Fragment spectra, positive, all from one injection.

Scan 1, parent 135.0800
Strong [>15%]:
107.086 [C8H11+ (loss of CO)]
Weak [<15%]:
71.029 76.928 79.054 80.035 91.054 [C7H7+ (loss of C2H4O)] 105.070 [C8H9+ (loss of CH2O)] 108.089 109.065 [C7H9O+ (loss of C2H2)] 119.060 135.081 [C9H11O+ precursor]
Identity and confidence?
Likely formula C9H10O ([M+H]+, ion C9H11O+). tR 3.9 min.
Ranked candidates for C9H10O [M+H]+: 3,4-Dimethylbenzaldehyde, Cc1ccc(C=O)cc1C, p=0.15; 2,4-Dimethylbenzaldehyde, Cc1ccc(C=O)c(C)c1, p=0.07; 3,5-Dimethylbenzaldehyde, Cc1cc(C)cc(C=O)c1, p=0.04; not listed, p=0.74

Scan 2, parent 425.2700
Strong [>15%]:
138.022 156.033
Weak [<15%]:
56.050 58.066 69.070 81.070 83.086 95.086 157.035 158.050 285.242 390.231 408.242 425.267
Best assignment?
Ion formula probably C27H37O4+. This scan alone may not settle the call. Some main peaks are unassigned, so the spectrum may be mixed. tR 3.9 min.

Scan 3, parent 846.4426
Strong [>15%]:
119.086 [C9H11+] 135.081 [C9H11O+] 415.212 [C24H31O6+]
Weak [<15%]:
69.034 81.034 83.049 107.086 [C8H11+] 111.044 120.089 129.055 133.065 147.065 281.138 [C15H21O5+] 416.214
What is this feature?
Ion formula probably C48H64NO12+. Another ion of the same compound would help confirm this. tR 3.9 min.

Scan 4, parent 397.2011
Strong [>15%]:
119.086 [C9H11+] 156.033
Weak [<15%]:
52.978 69.070 80.948 82.945 101.071 105.070 107.086 129.962 138.022 144.816 379.229 379.316
Annotation?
Ion formula probably C24H29O5+. tR 3.9 min.

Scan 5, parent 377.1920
Strong [>15%]:
55.055 [C4H7+] 56.050 56.063 83.049 [C5H7O+] 84.045 86.060 107.086 [C8H11+] 112.088 115.039 [C5H7O3+] 122.109 123.117 [C9H15+] 125.096 [C8H13O+] 140.120 170.118
Identity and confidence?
Ion formula probably C19H30NaO6+. This scan alone may not settle the call. tR 3.9 min.

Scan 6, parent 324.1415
Strong [>15%]:
67.055 [C5H7+] 80.948 81.070 [C6H9+] 95.086 [C7H11+] 109.101 [C8H13+] 123.117 [C9H15+] 155.031 [C5H8NaO4+ (loss of C9H15NO2)] 277.141 307.227 324.142 [C14H23NNaO6+ precursor]
Weak [<15%]:
57.071 [C4H9+] 93.070 [C7H9+] 115.039 [C5H7O3+] 135.117 [C10H15+ (loss of C4H8NNaO6)]
What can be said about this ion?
Likely formula C14H23NO6 ([M+Na]+, ion C14H23NNaO6+). tR 3.9 min.

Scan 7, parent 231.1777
Strong [>15%]:
69.070 [C5H9+ (loss of C8H18OS)] 231.178 [C13H27OS+ precursor]
Weak [<15%]:
55.055 [C4H7+ (loss of C9H20OS)] 57.070 [C4H9+ (loss of C9H18OS)] 62.990 [CH3OS+ (loss of C12H24)] 71.086 [C5H11+ (loss of C8H16OS)] 77.006 [C2H5OS+ (loss of C11H22)] 83.086 [C6H11+ (loss of C7H16OS)] 97.101 [C7H13+ (loss of C6H14OS)] 105.037 [C4H9OS+ (loss of C9H18)] 111.044 111.117 [C8H15+ (loss of C5H12OS)] 129.055 147.065
Which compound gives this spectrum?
Likely formula C13H26OS ([M+H]+, ion C13H27OS+). tR 3.9 min.
Ranked candidates for C13H26OS [M+H]+: 1-sulfinyltridecane, CCCCCCCCCCCCC=S=O, p=0.10; not listed, p=0.90

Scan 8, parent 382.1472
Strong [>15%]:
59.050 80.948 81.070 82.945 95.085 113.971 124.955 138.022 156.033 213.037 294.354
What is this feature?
Low-mass fragments fit 95.085 C7H11+, 81.070 C6H9+, 59.050 C3H7O+. tR 4.0 min.

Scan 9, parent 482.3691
Strong [>15%]:
57.034 [C3H5O+] 59.050 [C3H7O+] 80.948 99.081 [C6H11O+] 115.075 [C6H11O2+] 157.122 [C9H17O2+] 430.194
Weak [<15%]:
81.070 [C6H9+] 82.892 95.086 [C7H11+] 97.862 187.139 308.767 412.183
What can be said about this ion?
Likely formula C24H48O8 ([M+NH4]+, ion C24H52NO8+). tR 4.0 min.
Ranked candidates for C24H48O8 [M+NH4]+: C=CCOCC(C)OCC(C)OCC(C)OCC(C)OCC(C)OCC(C)OCC(C)O (in silico), p=0.22; not listed, p=0.78

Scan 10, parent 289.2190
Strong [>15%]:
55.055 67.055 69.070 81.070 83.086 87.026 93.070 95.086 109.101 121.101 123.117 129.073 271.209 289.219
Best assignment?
Neutral losses: H2O to 271.209. Low-mass fragments fit 83.086 C6H11+, 81.070 C6H9+, 69.070 C5H9+, 67.055 C5H7+, 55.055 C4H7+. Formula candidates: C16H33O2S+ (100% of fragment height). tR 4.0 min.

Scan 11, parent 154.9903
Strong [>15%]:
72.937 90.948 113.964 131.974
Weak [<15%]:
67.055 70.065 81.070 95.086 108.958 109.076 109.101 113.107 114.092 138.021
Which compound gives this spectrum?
Reads as inorganic or metal-containing ion. tR 4.0 min.

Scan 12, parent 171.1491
Strong [>15%]:
72.045 [C3H6NO+ (loss of C6H13N)] 88.953 89.071 [C3H9N2O+ (loss of C6H10)] 100.112 [C6H14N+ (loss of C3H5NO)] 142.147 148.977 171.149 [C9H19N2O+ precursor]
Weak [<15%]:
55.055 [C4H7+ (loss of C5H12N2O)] 76.928 83.086 [C6H11+ (loss of C3H8N2O)] 106.963 130.061 130.967 147.945
What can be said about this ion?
Likely formula C9H18N2O ([M+H]+, ion C9H19N2O+). tR 4.0 min.
Ranked candidates for C9H18N2O [M+H]+: 3-Cyclohexyl-1,1-dimethylurea, CN(C)C(=O)NC1CCCCC1, p=0.32; 1-Cyclohexyl-3-ethylurea, CCNC(=O)NC1CCCCC1, p=0.04; not listed, p=0.64

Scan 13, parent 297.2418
Strong [>15%]:
67.055 [C5H7+] 69.070 [C5H9+] 71.086 [C5H11+] 81.070 [C6H9+] 83.086 [C6H11+] 93.070 [C7H9+] 95.086 [C7H11+] 107.086 [C8H11+ (loss of C10H22O3)] 109.101 [C8H13+ (loss of C10H20O3)] 121.101 [C9H13+ (loss of C9H20O3)] 123.117 [C9H15+ (loss of C9H18O3)] 135.117 [C10H15+ (loss of C8H18O3)] 147.117 [C11H15+ (loss of C7H18O3)] 279.232 [C18H31O2+ (loss of H2O)]
Annotation?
A weak lead: FA 18:1;O2, C18H34O4, [M+H-H2O]+. tR 4.1 min.

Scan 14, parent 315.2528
Strong [>15%]:
67.055 [C5H7+] 81.070 [C6H9+] 85.101 [C6H13+] 95.086 [C7H11+] 106.086 109.101 [C8H13+] 113.096 [C7H13O+] 133.101 [C10H13+ (loss of C8H22O4)] 136.112 149.060 155.107 [C9H15O2+ (loss of C9H20O2)] 182.118 200.128 279.232 [C18H31O2+ (loss of 2 H2O)]
What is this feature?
A weak lead: FA 18:1;O2, C18H34O4, [M+H]+. tR 4.1 min.

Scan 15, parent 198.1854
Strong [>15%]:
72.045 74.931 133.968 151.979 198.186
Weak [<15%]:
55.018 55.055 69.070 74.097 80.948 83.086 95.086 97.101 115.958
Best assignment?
Composition C12H24NO+; not identified further. tR 4.1 min.

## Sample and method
Source given for the study: environmental samples
Acquired on: Q Exactive
Preparation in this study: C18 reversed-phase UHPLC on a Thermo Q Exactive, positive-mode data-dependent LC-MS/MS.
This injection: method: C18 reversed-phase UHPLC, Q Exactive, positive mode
Dataset: EMP 500 Metabolomics
